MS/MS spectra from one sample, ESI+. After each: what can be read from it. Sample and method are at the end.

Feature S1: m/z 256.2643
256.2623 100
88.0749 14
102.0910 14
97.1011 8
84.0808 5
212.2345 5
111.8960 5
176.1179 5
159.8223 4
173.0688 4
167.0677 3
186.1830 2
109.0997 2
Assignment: Main product ions: 102.0910 C5H12NO+, 88.0749 C4H10NO+. Ion C16H34NO+, likely [M+H]+ of C16H33NO; structure open. Estimated probability 0.81. tR 6.9 min.
Candidates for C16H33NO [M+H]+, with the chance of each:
Palmitamide, CCCCCCCCCCCCCCCC(N)=O 9%
3-[4-(2-ethylhexyl)piperidin-1-yl]propan-1-ol, CCCCC(CC)CC1CCN(CCCO)CC1 3%
N-methylpentadecanamide, CCCCCCCCCCCCCCC(=O)NC 3%
not listed 85%

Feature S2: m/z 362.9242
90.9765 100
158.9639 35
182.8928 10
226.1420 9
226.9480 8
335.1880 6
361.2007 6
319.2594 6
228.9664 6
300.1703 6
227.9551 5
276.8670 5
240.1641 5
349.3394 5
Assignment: Reads as inorganic or metal-containing ion. Estimated probability 0.80. tR 6.9 min.

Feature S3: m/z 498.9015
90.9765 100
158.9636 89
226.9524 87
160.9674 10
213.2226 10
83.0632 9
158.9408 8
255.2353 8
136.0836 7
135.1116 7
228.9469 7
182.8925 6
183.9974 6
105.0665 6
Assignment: Reads as inorganic or metal-containing ion. Estimated probability 0.80. tR 7.0 min.

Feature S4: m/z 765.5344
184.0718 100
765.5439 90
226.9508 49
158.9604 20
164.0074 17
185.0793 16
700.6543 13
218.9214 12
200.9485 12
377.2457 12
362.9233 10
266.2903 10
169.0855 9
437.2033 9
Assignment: Tentative composition C39H78N2O10P+. This scan alone may not settle the call. tR 7.0 min.

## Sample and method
Organism: Cutibacterium acnes
Instrument: maXis
Sample: medium: fecal culture medium with bile salts; material: bacterial culture; method: polar C18 reverse phase, positive ESI, maXis Q-ToF; time: 72 h anaerobic incubation; strain: Propionibacterium acnes HL060PA1; extract: methanol
Data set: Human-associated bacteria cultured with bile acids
